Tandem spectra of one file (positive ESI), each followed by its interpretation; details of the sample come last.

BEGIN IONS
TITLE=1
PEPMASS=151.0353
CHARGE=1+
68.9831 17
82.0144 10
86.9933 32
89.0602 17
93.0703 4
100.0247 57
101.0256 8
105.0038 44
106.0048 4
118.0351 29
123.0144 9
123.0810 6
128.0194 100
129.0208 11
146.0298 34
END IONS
Probably not a sample metabolite as such: magnesium adduct ion, MgC5H7N2O2+. Estimated probability 0.79. Elutes at 6.8 min.

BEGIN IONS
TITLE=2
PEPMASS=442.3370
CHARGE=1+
57.0344 8 C3H5O+
59.0500 100 C3H7O+
117.0912 23 C6H13O2+
175.1328 10 C9H19O3+
233.1742 5
425.3106 30 C21H45O8+ (NH3 lost)
426.3132 8
442.3382 7 C21H48NO8+ precursor
END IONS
[M+NH4]+ of C21H44O8, probably PPG (7), CC(O)COC(C)COC(C)COC(C)COC(C)COC(C)COC(C)CO. Likely class: Organooxygen compounds. Estimated probability 0.84. Elutes at 9.1 min.
Ranked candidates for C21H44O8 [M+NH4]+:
PPG (7), CC(O)COC(C)COC(C)COC(C)COC(C)COC(C)COC(C)CO: 0.84
CC(O)COCC(C)OCC(C)OCC(C)OCC(C)OCC(C)OCC(C)O: 0.03
other: 0.13

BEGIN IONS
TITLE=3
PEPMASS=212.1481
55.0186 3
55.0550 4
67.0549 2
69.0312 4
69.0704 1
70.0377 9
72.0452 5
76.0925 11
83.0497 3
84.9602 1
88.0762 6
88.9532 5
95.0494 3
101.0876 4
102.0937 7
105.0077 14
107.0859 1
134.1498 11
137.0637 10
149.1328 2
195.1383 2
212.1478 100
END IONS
Fragments with one fitting formula: 149.1328 C11H17+, 107.0859 C8H11+, 69.0704 C5H9+. Elutes at 6.8 min.

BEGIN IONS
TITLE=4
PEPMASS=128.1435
55.0552 10 C4H7+ (C4H11N lost)
56.0504 1 C3H6N+ (C5H12 lost)
58.0295 1
58.0660 11 C3H8N+ (C5H10 lost)
69.0706 1 C5H9+ (C3H9N lost)
83.0860 2 C6H11+ (C2H7N lost)
86.0970 2 C5H12N+ (C3H6 lost)
98.0965 1 C6H12N+ (C2H6 lost)
100.1126 1 C6H14N+ (C2H4 lost)
110.0968 4
128.1435 100 C8H18N+ precursor
END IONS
Likely formula C8H17N ([M+H]+, ion C8H18N+). Estimated probability 0.85. Elutes at 6.5 min.
Ranked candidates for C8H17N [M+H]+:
N-ethylhex-2-en-1-amine, CCCC=CCNCC: 0.21
N-Ethyl-hexahydro-1H-azepine, CCN1CCCCCC1: 0.05
N-Ethylcyclohexylamine, CCNC1CCCCC1: 0.03
other: 0.71

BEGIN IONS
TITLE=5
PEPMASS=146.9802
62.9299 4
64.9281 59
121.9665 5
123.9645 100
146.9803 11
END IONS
Reads as inorganic or metal-containing ion. Estimated probability 0.80. Elutes at 9.3 min.

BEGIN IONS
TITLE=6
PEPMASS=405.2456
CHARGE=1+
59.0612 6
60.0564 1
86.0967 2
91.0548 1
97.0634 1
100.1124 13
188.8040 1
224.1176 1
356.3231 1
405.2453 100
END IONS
Fragments with one fitting formula: 100.1124 C6H14N+, 91.0548 C7H7+, 86.0967 C5H12N+. Elutes at 5.5 min.

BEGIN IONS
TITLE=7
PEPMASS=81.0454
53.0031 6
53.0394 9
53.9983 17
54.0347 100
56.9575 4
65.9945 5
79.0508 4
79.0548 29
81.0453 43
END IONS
Neutral losses: HCN to 54.0347. Elutes at 9.9 min.

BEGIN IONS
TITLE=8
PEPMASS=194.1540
55.0550 2 C4H7+
58.0660 3 C3H8N+
67.0550 3 C5H7+
70.0658 3 C4H8N+
79.0547 2 C6H7+
81.0704 2 C6H9+
84.0811 2 C5H10N+
89.0601 6
91.0547 2 C7H7+
93.0705 3 C7H9+
95.0859 2 C7H11+ (C5H9NO lost)
98.0603 3 C5H8NO+ (C7H12 lost)
107.0495 3 C7H7O+ (C5H13N lost)
107.0856 1 C8H11+ (C4H9NO lost)
129.0203 2
130.0165 3
133.0857 1
135.0441 6
135.1168 2 C10H15+ (C2H5NO lost)
147.0311 1
148.0274 2
194.1538 100 C12H20NO+ precursor
END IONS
Ion formula probably C12H20NO+. This spectrum alone may not be enough to confirm it. Estimated probability 0.83. Elutes at 9.1 min.
Ranked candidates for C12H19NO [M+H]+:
1-azatricyclo[7.3.1.05,13]tridecan-2-one, O=C1CCC2CCCC3CCCN1C32: 0.12
other: 0.88

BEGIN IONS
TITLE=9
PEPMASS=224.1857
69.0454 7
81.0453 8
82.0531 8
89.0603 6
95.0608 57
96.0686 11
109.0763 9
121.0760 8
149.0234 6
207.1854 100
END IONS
Ion formula probably C10H26NO4+. This spectrum alone may not be enough to confirm it. Some main peaks are unassigned, so the spectrum may be mixed. Elutes at 5.6 min.

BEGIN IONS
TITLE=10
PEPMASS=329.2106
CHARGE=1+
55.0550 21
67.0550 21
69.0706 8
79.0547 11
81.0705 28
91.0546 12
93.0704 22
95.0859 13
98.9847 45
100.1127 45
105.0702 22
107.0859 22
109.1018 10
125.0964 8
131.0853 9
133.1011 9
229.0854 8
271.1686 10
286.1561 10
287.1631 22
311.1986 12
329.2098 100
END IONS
Fragments with one fitting formula: 133.1011 C10H13+, 125.0964 C8H13O+, 109.1018 C8H13+, 107.0859 C8H11+, 105.0702 C8H9+, 100.1127 C6H14N+, 95.0859 C7H11+, 93.0704 C7H9+, 91.0546 C7H7+, 81.0705 C6H9+, 79.0547 C6H7+. Commonly read as 91.0546 (benzyl or tropylium), though other structures fit. Elutes at 9.9 min.

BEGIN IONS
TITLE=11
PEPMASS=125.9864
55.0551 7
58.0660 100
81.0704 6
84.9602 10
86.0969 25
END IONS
Unassigned. Elutes at 7.9 min.

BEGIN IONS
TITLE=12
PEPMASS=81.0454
53.0033 4
53.0393 10
53.0577 5
53.9983 13
54.0347 100 C3H4N+ (HCN lost)
79.0548 31
81.0452 34 C4H5N2+ precursor
END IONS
Likely formula C4H4N2 ([M+H]+, ion C4H5N2+). Estimated probability 0.74. Elutes at 8.2 min.
Ranked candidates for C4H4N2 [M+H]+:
Pyrazine, c1cnccn1: 0.28
Pyrimidine, c1cncnc1: 0.16
Pyridazine, c1ccnnc1: 0.05
other: 0.51

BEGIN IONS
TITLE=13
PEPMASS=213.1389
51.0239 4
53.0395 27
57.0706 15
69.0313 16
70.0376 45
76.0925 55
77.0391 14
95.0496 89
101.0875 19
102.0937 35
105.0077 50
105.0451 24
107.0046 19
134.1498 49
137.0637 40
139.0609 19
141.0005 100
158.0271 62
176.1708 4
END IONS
Fragments with one fitting formula: 105.0451 C6H5N2+, 77.0391 C6H5+. Elutes at 6.7 min.

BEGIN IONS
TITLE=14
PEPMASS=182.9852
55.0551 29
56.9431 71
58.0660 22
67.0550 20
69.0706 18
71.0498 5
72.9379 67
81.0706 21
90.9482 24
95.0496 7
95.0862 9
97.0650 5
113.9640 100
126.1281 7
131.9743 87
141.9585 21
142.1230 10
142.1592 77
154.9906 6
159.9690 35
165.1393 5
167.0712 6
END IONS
Unassigned. Elutes at 6.9 min.

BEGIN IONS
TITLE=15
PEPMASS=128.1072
55.0551 21 C4H7+ (C3H7NO lost)
56.0503 1 C3H6N+ (C4H8O lost)
58.0295 3 C2H4NO+ (C5H10 lost)
58.0660 19 C3H8N+ (C4H6O lost)
69.0705 4 C5H9+ (C2H5NO lost)
83.0860 5 C6H11+ (CH3NO lost)
86.0969 3 C5H12N+ (C2H2O lost)
98.0967 4 C6H12N+ (CH2O lost)
100.1124 2 C6H14N+ (CO lost)
110.0965 8 C7H12N+ (H2O lost)
128.1071 100 C7H14NO+ precursor
END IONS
Likely formula C7H13NO ([M+H]+, ion C7H14NO+). Estimated probability 0.88. Elutes at 6.2 min.
Ranked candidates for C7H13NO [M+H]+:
azepane-1-carbaldehyde, O=CN1CCCCCC1: 0.07
azocan-2-one, O=C1CCCCCCN1: 0.03
other: 0.90

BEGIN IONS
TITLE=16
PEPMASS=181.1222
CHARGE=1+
55.0550 10 C4H7+
56.9657 22
67.0549 7 C5H7+
69.0706 4 C5H9+
79.0547 12 C6H7+
80.0501 12
81.0704 10 C6H9+
91.0545 4 C7H7+ (C4H10O2 lost)
93.0703 17 C7H9+ (C4H8O2 lost)
95.0494 4 C6H7O+ (C5H10O lost)
95.0858 13 C7H11+ (C4H6O2 lost)
107.0861 18 C8H11+ (C3H6O2 lost)
116.9722 4
121.0649 5 C8H9O+ (C3H8O lost)
121.1011 14 C9H13+ (C2H4O2 lost)
123.0804 4 C8H11O+ (C3H6O lost)
126.1281 4
135.1170 18 C10H15+ (CH2O2 lost)
139.1225 3
145.1010 3 C11H13+ (2 H2O lost)
163.1112 13 C11H15O+ (H2O lost)
181.1222 100 C11H17O2+ precursor
END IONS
Composition C11H17O2+; not identified further. Estimated probability 1.00. Elutes at 9.0 min.

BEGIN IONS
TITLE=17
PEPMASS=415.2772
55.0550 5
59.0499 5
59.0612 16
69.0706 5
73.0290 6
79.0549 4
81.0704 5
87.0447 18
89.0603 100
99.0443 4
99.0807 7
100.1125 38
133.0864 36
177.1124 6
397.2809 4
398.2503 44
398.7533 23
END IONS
Fragments with one fitting formula: 133.0864 C6H13O3+, 100.1125 C6H14N+, 99.0807 C6H11O+, 89.0603 C4H9O2+, 87.0447 C4H7O2+, 81.0704 C6H9+, 73.0290 C3H5O2+. Commonly read as 133.0864 (polyethylene glycol unit), 89.0603 (polyethylene glycol unit), though other structures fit. Elutes at 7.1 min.

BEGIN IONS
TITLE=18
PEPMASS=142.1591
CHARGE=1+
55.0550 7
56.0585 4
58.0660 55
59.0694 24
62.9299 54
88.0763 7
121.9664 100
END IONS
Composition C9H20N+; not identified further. This scan alone may not settle the call. Some main peaks are unassigned, so the spectrum may be mixed. Elutes at 9.7 min.

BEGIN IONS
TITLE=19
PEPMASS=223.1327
55.0550 20 C4H7+
56.9430 21
58.0659 26
79.0549 21 C6H7+
81.0704 20 C6H9+
91.0547 39 C7H7+
93.0703 56 C7H9+
95.0496 22 C6H7O+
95.0860 24 C7H11+
97.0287 31 C5H5O2+
113.9639 32
121.0652 25 C8H9O+
131.9742 21
141.9586 24
149.0233 100
159.9691 55
165.0550 37 C9H9O3+ (C4H10 lost)
177.0540 23
181.1217 31
205.1222 18 C13H17O2+ (H2O lost)
205.1708 30
223.1323 27 C13H19O3+ precursor
END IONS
Composition C13H19O3+; not identified further. Estimated probability 0.99. Elutes at 5.8 min.

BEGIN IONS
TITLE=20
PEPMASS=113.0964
55.0551 84 C4H7+ (C3H6O lost)
58.0660 100
69.0706 63 C5H9+ (C2H4O lost)
79.0548 16 C6H7+ (CH6O lost)
86.0606 5
96.0813 12
97.1015 12
END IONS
Likely formula C7H12O ([M+H]+, ion C7H13O+). Estimated probability 0.84. Elutes at 7.9 min.
Ranked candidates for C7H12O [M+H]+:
5-Methyl-5-hexen-2-one, C=C(C)CCC(C)=O: 0.09
3-methylcyclohexanone, CC1CCCC(=O)C1: 0.08
5-Hepten-2-one, CC=CCCC(C)=O: 0.07
5-methylhex-4-enal, CC(C)=CCCC=O: 0.05
6-heptenal, C=CCCCCC=O: 0.03
other: 0.68

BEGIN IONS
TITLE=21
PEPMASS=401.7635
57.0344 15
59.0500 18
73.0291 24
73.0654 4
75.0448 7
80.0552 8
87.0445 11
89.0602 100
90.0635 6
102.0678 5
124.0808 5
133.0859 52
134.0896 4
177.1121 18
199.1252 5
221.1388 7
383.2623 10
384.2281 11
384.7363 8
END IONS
Fragments with one fitting formula: 133.0859 C6H13O3+, 89.0602 C4H9O2+, 87.0445 C4H7O2+. Commonly read as 133.0859 (polyethylene glycol unit), 89.0602 (polyethylene glycol unit), though other structures fit. Elutes at 5.7 min.

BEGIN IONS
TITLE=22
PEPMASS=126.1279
55.0551 7 C4H7+ (C4H9N lost)
58.0660 100 C3H8N+ (C5H8 lost)
81.0706 5 C6H9+ (C2H7N lost)
84.9603 15
86.0971 26 C5H12N+ (C3H4 lost)
126.1278 17 C8H16N+ precursor
END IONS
Ion formula probably C8H16N+. Estimated probability 0.68. Elutes at 7.3 min.

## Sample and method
Organism listed for the study: Water
Sample: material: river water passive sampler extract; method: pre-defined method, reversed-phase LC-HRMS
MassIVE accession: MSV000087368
